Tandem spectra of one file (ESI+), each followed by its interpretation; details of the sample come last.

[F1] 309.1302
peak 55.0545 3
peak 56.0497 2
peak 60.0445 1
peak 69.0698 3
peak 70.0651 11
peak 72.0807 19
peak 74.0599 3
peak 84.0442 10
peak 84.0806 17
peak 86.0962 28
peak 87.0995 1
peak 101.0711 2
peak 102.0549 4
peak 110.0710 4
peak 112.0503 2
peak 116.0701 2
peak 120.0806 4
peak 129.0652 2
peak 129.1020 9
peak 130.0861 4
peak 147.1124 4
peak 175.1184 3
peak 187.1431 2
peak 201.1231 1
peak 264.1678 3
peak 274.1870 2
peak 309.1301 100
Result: Low-mass fragments fit 147.1124 C6H15N2O2+, 130.0861 C6H12NO2+, 129.1020 C6H13N2O+, 129.0652 C5H9N2O2+, 120.0806 C8H10N+, 116.0701 C5H10NO2+, 112.0503 C4H6N3O+, 110.0710 C5H8N3+, 102.0549 C4H8NO2+, 101.0711 C4H9N2O+, 86.0962 C5H12N+, 84.0806 C5H10N+, 84.0442 C4H6NO+, 74.0599 C3H8NO+, 72.0807 C4H10N+, 70.0651 C4H8N+, 69.0698 C5H9+, 56.0497 C3H6N+, 55.0545 C4H7+. Ranked ion formulas (unconfirmed): C12H17N6O4+ 0.31. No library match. Retention time: 1.2 min.

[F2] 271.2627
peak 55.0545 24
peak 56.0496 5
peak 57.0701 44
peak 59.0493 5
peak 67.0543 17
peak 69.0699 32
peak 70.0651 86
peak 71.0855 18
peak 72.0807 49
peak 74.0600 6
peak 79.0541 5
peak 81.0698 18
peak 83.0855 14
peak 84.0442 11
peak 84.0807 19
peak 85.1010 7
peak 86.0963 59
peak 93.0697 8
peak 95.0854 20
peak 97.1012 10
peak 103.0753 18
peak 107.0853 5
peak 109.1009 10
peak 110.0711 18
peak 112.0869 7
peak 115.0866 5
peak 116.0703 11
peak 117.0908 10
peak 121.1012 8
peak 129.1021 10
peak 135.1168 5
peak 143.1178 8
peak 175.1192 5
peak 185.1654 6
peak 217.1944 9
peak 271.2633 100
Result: Low-mass fragments fit 117.0908 C6H13O2+, 103.0753 C5H11O2+, 97.1012 C7H13+, 85.1010 C6H13+, 83.0855 C6H11+, 71.0855 C5H11+, 70.0651 C4H8N+, 69.0699 C5H9+, 67.0543 C5H7+, 59.0493 C3H7O+, 57.0701 C4H9+, 56.0496 C3H6N+, 55.0545 C4H7+. Formula: undetermined. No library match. Retention time: 1.4 min.

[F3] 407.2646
peak 56.0498 4 = C3H6N+
peak 70.0651 22 = C4H8N+
peak 72.0808 9 = C4H10N+
peak 84.0443 5 = C4H6NO+
peak 84.0807 47 = C5H10N+
peak 86.0963 43 = C5H12N+
peak 110.0713 5 = C5H8N3+
peak 120.0806 100 = C8H10N+
peak 129.1021 20 = C6H13N2O+
peak 130.0861 28 = C6H12NO2+
peak 147.1126 38 = C6H15N2O2+
peak 233.1645 14 = C14H21N2O+
peak 260.1965 6 = C12H26N3O3+
peak 261.1596 5 = C15H21N2O2+
peak 407.2650 57 = precursor
Result: [M+H]+ of C21H34N4O4; a weak lead is FIK, CCC(C)C(NC(=O)C(N)Cc1ccccc1)C(=O)NC(CCCCN)C(=O)O or something close to it. Likely class: Polypeptides. Confidence 0.53. Retention time: 1.4 min.
Ranked candidates for C21H34N4O4 [M+H]+: phenylalanylleucyllysine, CC(C)CC(NC(=O)C(N)Cc1ccccc1)C(=O)NC(CCCCN)C(=O)O 0.19 | FIK, CCC(C)C(NC(=O)C(N)Cc1ccccc1)C(=O)NC(CCCCN)C(=O)O 0.13 | leucylphenylalanyllysine, CC(C)CC(N)C(=O)NC(Cc1ccccc1)C(=O)NC(CCCCN)C(=O)O 0.03 | not listed 0.65

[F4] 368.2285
peak 70.0651 7 = C4H8N+
peak 83.0602 7 = C4H7N2+
peak 84.0807 6 = C5H10N+
peak 86.0963 11 = C5H12N+
peak 93.0447 5 = C5H5N2+
peak 95.0602 4 = C5H7N2+
peak 110.0711 100 = C5H8N3+
peak 120.0806 10 = C8H10N+
peak 136.0756 5 = C8H10NO+
peak 178.1336 14 = C10H16N3+
peak 223.1550 18 = C11H19N4O+
peak 251.1499 28 = C12H19N4O2+
peak 368.2292 21 = precursor
Result: Likely formula C17H29N5O4 ([M+H]+, ion C17H30N5O4+). Confidence 0.96. Retention time: 0.9 min.
Ranked candidates for C17H29N5O4 [M+H]+: CC(C)CC(NC(=O)C(NC(=O)C(N)Cc1cnc[nH]1)C(C)C)C(=O)O 0.12 | CCC(C)C(NC(=O)C(NC(=O)C(N)Cc1cnc[nH]1)C(C)C)C(=O)O 0.09 | not listed 0.79

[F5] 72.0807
peak 53.0389 2
peak 55.0181 2
peak 55.0545 50 = C4H7+ loss of NH3
peak 56.0497 3 = C3H6N+ loss of CH4
peak 57.0575 14
peak 72.0807 100 = precursor
Result: The ion is C4H10N+. Confidence 1.00. Retention time: 1.7 min.

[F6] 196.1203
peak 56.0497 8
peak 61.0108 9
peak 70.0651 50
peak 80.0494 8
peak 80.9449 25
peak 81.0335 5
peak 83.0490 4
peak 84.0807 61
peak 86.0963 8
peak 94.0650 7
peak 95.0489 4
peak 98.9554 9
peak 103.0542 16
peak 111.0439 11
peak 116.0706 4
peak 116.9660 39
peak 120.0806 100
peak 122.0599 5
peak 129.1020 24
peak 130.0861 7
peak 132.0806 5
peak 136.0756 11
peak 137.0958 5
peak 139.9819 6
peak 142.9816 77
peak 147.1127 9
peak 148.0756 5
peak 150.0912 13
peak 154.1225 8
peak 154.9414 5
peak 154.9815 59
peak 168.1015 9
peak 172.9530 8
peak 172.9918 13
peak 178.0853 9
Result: Low-mass fragments fit 154.1225 C9H16NO+, 150.0912 C9H12NO+, 136.0756 C8H10NO+, 130.0861 C6H12NO2+, 129.1020 C6H13N2O+, 122.0599 C7H8NO+, 120.0806 C8H10N+, 86.0963 C5H12N+. Formula: undetermined. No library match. Retention time: 1.1 min.

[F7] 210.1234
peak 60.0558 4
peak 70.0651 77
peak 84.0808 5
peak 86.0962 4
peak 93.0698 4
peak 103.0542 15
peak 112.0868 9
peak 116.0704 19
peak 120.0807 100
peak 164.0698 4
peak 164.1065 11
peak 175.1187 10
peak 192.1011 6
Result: Ranked ion formulas (unconfirmed): C10H16N3O2+ 0.76. Assuming C10H16N3O2+: main product ions: 164.0698 C9H10NO2+, 120.0807 C8H10N+, 116.0704 C5H10NO2+, 112.0868 C5H10N3+, 103.0542 C8H7+, 93.0698 C7H9+, 86.0962 C5H12N+, 84.0808 C5H10N+, 70.0651 C4H8N+. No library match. Retention time: 1.5 min.

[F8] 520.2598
peak 56.0497 13 = C3H6N+
peak 60.0445 9 = C2H6NO+
peak 70.0651 100 = C4H8N+
peak 72.0807 13 = C4H10N+
peak 74.0600 19 = C3H8NO+
peak 84.0443 29 = C4H6NO+
peak 84.0807 28 = C5H10N+
peak 86.0963 76 = C5H12N+
peak 102.0550 22 = C4H8NO2+
peak 104.0526 12
peak 110.0711 12 = C5H8N3+
peak 120.0805 12 = C8H10N+
peak 129.1019 15 = C6H13N2O+
peak 130.0498 7 = C5H8NO3+
peak 131.0814 7 = C5H11N2O2+
peak 136.0756 12 = C8H10NO+
peak 143.1179 8 = C7H15N2O+
peak 155.0812 9 = C7H11N2O2+
peak 159.0762 19 = C6H11N2O3+
peak 187.0714 7 = C7H11N2O4+
peak 201.1231 8 = C9H17N2O3+
peak 203.1025 29 = C8H15N2O4+
peak 244.1658 16 = C11H22N3O3+
peak 288.1176 19 = C11H18N3O6+
peak 401.2032 10 = C17H29N4O7+
Result: Tentative composition C21H38N5O10+. Another ion of the same compound would help confirm this. Confidence 0.57. Retention time: 1.5 min.

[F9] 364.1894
peak 56.0497 29 = C3H6N+
peak 61.0108 15 = C2H5S+
peak 69.0698 10 = C5H9+
peak 70.0651 47 = C4H8N+
peak 72.0807 19 = C4H10N+
peak 74.0600 6 = C3H8NO+
peak 84.0443 9 = C4H6NO+
peak 84.0807 13 = C5H10N+
peak 86.0963 100 = C5H12N+
peak 102.0549 8 = C4H8NO2+
peak 104.0527 40 = C4H10NS+
peak 110.0712 9 = C5H8N3+
peak 120.0659 4 = C4H10NO3+
peak 120.0806 8 = C8H10N+
peak 124.1120 19 = C8H14N+
peak 129.1024 6 = C6H13N2O+
peak 150.0582 4 = C5H12NO2S+
peak 152.0566 12
peak 169.1333 45 = C9H17N2O+
peak 172.1154 6 = C9H18NS+
peak 187.1075 10 = C8H15N2O3+
peak 215.1029 4 = C9H15N2O4+
peak 215.1385 5 = C10H19N2O3+
peak 217.1366 62 = C10H21N2OS+
peak 233.0948 9 = C9H17N2O3S+
peak 243.1338 4 = C11H19N2O4+
peak 245.1313 25 = C11H21N2O2S+
peak 251.1058 11 = C9H19N2O4S+
peak 346.1792 8 = C15H28N3O4S+ loss of H2O
Result: [M+H]+ of C15H29N3O5S; a weak lead is Leu-Thr-Met, CSCCC(NC(=O)C(NC(=O)C(N)CC(C)C)C(C)O)C(=O)O or something close to it. Confidence 0.51. Retention time: 1.6 min.

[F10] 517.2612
peak 60.0447 4 = C2H6NO+
peak 70.0651 83 = C4H8N+
peak 72.0807 100 = C4H10N+
peak 74.0601 4 = C3H8NO+
peak 84.0443 25 = C4H6NO+
peak 84.0807 40 = C5H10N+
peak 86.0963 62 = C5H12N+
peak 87.0552 4 = C3H7N2O+
peak 101.0707 11 = C4H9N2O+
peak 102.0552 8 = C4H8NO2+
peak 129.0658 11 = C5H9N2O2+
peak 129.1023 25 = C6H13N2O+
peak 143.1180 10 = C7H15N2O+
peak 187.1071 5 = C8H15N2O3+
peak 203.1016 7 = C8H15N2O4+
peak 230.1135 5 = C9H16N3O4+
peak 231.1699 24 = C11H23N2O3+
Result: Tentative composition C21H37N6O9+. Confidence 0.69. Retention time: 1.2 min.

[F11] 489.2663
peak 56.0498 9 = C3H6N+
peak 69.0699 8 = C5H9+
peak 70.0652 61 = C4H8N+
peak 72.0808 30 = C4H10N+
peak 74.0600 21 = C3H8NO+
peak 83.0603 20 = C4H7N2+
peak 84.0443 70 = C4H6NO+
peak 84.0807 25 = C5H10N+
peak 86.0963 100 = C5H12N+
peak 87.0552 23 = C3H7N2O+
peak 101.0710 21 = C4H9N2O+
peak 102.0551 15 = C4H8NO2+
peak 110.0713 12 = C5H8N3+
peak 116.0704 6 = C5H10NO2+
peak 120.0653 8 = C4H10NO3+
peak 129.0655 19 = C5H9N2O2+
peak 129.1020 16 = C6H13N2O+
peak 130.0494 10 = C5H8NO3+
peak 141.0656 9 = C6H9N2O2+
peak 147.0762 8 = C5H11N2O3+
peak 159.0762 13 = C6H11N2O3+
peak 169.1338 8 = C9H17N2O+
peak 187.0713 7 = C7H11N2O4+
peak 196.1445 13 = C10H18N3O+
peak 197.1283 14 = C10H17N2O2+
peak 200.1392 6 = C9H18N3O2+
peak 212.1027 11 = C9H14N3O3+
peak 214.1548 6 = C10H20N3O2+
peak 230.1130 20 = C9H16N3O4+
peak 231.0972 7 = C9H15N2O5+
peak 248.1250 8
peak 301.1141 11 = C11H17N4O6+
peak 325.1866 7 = C15H25N4O4+
peak 343.1971 8 = C15H27N4O5+
peak 353.1812 10 = C16H25N4O5+
peak 471.2590 10
Result: Tentative composition C20H37N6O8+. Another ion of the same compound would help confirm this. Confidence 0.76. Retention time: 0.9 min.

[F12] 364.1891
peak 56.0497 33 = C3H6N+
peak 60.0445 4 = C2H6NO+
peak 61.0107 12 = C2H5S+
peak 69.0699 10 = C5H9+
peak 70.0651 32 = C4H8N+
peak 72.0807 24 = C4H10N+
peak 74.0600 6 = C3H8NO+
peak 84.0443 12 = C4H6NO+
peak 84.0806 11 = C5H10N+
peak 86.0962 100 = C5H12N+
peak 102.0548 7 = C4H8NO2+
peak 104.0526 42 = C4H10NS+
peak 110.0711 13 = C5H8N3+
peak 120.0658 5 = C4H10NO3+
peak 120.0805 9 = C8H10N+
peak 124.1118 20 = C8H14N+
peak 129.1022 6 = C6H13N2O+
peak 130.0498 4 = C5H8NO3+
peak 152.0564 74
peak 153.0405 5
peak 169.1332 54 = C9H17N2O+
peak 172.1149 5 = C9H18NS+
peak 187.1079 5 = C8H15N2O3+
peak 217.1365 59 = C10H21N2OS+
peak 233.0948 10 = C9H17N2O3S+
peak 245.1314 26 = C11H21N2O2S+
peak 251.1054 12 = C9H19N2O4S+
peak 346.1788 9 = C15H28N3O4S+ loss of H2O
Result: [M+H]+ of C15H29N3O5S; a weak lead is Leu-Thr-Met, CSCCC(NC(=O)C(NC(=O)C(N)CC(C)C)C(C)O)C(=O)O or something close to it. Confidence 0.51. Retention time: 1.0 min.

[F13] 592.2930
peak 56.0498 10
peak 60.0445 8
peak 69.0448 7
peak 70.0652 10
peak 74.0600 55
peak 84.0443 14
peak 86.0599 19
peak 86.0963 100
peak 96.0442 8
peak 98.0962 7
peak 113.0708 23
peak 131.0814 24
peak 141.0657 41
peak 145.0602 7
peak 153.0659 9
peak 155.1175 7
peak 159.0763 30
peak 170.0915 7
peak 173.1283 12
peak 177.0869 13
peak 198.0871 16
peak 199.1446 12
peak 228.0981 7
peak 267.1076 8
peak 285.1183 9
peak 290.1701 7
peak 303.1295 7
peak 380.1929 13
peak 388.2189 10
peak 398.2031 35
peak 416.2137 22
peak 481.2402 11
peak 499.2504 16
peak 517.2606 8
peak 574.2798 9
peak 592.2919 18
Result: Low-mass fragments fit 173.1283 C8H17N2O2+, 159.0763 C6H11N2O3+, 155.1175 C8H15N2O+, 153.0659 C7H9N2O2+, 145.0602 C5H9N2O3+, 141.0657 C6H9N2O2+, 131.0814 C5H11N2O2+, 113.0708 C5H9N2O+, 98.0962 C6H12N+, 96.0442 C5H6NO+, 86.0963 C5H12N+, 86.0599 C4H8NO+, 84.0443 C4H6NO+, 74.0600 C3H8NO+, 70.0652 C4H8N+, 69.0448 C3H5N2+, 60.0445 C2H6NO+, 56.0498 C3H6N+. Formula: undetermined. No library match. Retention time: 1.5 min.

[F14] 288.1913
peak 55.0545 6 = C4H7+
peak 70.0651 16 = C4H8N+
peak 72.0807 100 = C4H10N+
peak 84.0806 10 = C5H10N+
peak 86.0962 13 = C5H12N+
peak 113.0594 4 = C6H9O2+
peak 116.0704 7 = C5H10NO2+
peak 118.0860 7 = C5H12NO2+
peak 129.1019 7 = C6H13N2O+
peak 143.1176 55 = C7H15N2O+
peak 171.1125 34 = C8H15N2O2+
peak 189.1232 4 = C8H17N2O3+ loss of C5H9NO
Result: [M+H]+ of C13H25N3O4; a weak lead is Val-Ala-Val, CC(NC(=O)C(N)C(C)C)C(=O)NC(C(=O)O)C(C)C or something close to it. Likely class: Polypeptides. Confidence 0.52. Retention time: 1.2 min.
Ranked candidates for C13H25N3O4 [M+H]+: Val-Ala-Val, CC(NC(=O)C(N)C(C)C)C(=O)NC(C(=O)O)C(C)C 0.52 | not listed 0.48

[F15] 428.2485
peak 56.0497 4 = C3H6N+
peak 70.0651 100 = C4H8N+
peak 72.0807 25 = C4H10N+
peak 74.0600 4 = C3H8NO+
peak 83.0600 6 = C4H7N2+
peak 84.0442 26 = C4H6NO+
peak 84.0806 27 = C5H10N+
peak 86.0963 41 = C5H12N+
peak 101.0709 13 = C4H9N2O+
peak 110.0711 12 = C5H8N3+
peak 116.0704 9 = C5H10NO2+
peak 120.0806 6 = C8H10N+
peak 129.1021 16 = C6H13N2O+
peak 130.0497 6 = C5H8NO3+
peak 136.0616 13 = C5H6N5+
peak 136.0762 8 = C8H10NO+
peak 141.1021 5 = C7H13N2O+
peak 147.0763 12 = C5H11N2O3+
peak 157.1335 8 = C8H17N2O+
peak 185.1282 5 = C9H17N2O2+
peak 187.1080 13 = C8H15N2O3+
peak 215.1390 5 = C10H19N2O3+
peak 226.1189 4 = C10H16N3O3+
peak 227.1022 7 = C10H15N2O4+
peak 229.1541 8 = C11H21N2O3+
peak 244.1286 29 = C10H18N3O4+
peak 313.1866 9 = C14H25N4O4+
peak 428.2512 7 = precursor
Result: Tentative composition C19H34N5O6+. Another ion of the same compound would help confirm this. Confidence 0.63. Retention time: 1.2 min.

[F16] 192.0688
peak 55.9346 4
peak 56.0497 40 = C3H6N+
peak 58.9952 27 = C2H3S+
peak 61.0108 22 = C2H5S+
peak 72.9370 4
peak 86.9898 13 = C3H3OS+
peak 88.0392 31 = C3H6NO2+
peak 90.9475 7
peak 98.0599 43 = C5H8NO+ loss of C2H6O2S
peak 100.0214 41 = C4H6NS+ loss of C3H8O3
peak 102.0549 6 = C4H8NO2+ loss of C3H6OS
peak 104.0527 57 = C4H10NS+ loss of C3H4O3
peak 105.0003 14 = C3H5O2S+ loss of C4H9NO
peak 123.9642 7
peak 132.9580 7
peak 133.0316 21 = C5H9O2S+ (piece *C(CCSC)C(=O)O)
peak 133.9659 12
peak 144.0654 46 = C6H10NO3+ loss of CH4S
peak 146.0268 100 = C5H8NO2S+ loss of C2H6O
peak 146.0597 49
peak 146.0961 8
peak 150.0581 26 = C5H12NO2S+ loss of C2H2O
peak 151.9763 8
Result: Likely N-acetyl-dl-methionine, CSCCC(NC(C)=O)C(=O)O (C7H13NO3S, [M+H]+). Likely class: Carboxylic acids and derivatives. Confidence 0.84. Retention time: 1.4 min.
Ranked candidates for C7H13NO3S [M+H]+: N-acetyl-dl-methionine, CSCCC(NC(C)=O)C(=O)O 0.84 | not listed 0.16

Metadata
Organism or sample type: Mus musculus
MS platform: Q Exactive
Study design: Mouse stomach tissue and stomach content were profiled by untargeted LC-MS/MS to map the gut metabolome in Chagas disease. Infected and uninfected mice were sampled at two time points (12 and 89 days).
Health: uninfected
Time: 12 days
Stomach position: left
Method: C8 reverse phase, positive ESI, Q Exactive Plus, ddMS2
Material: stomach tissue
Project: Mice GIMap Stomach Positive
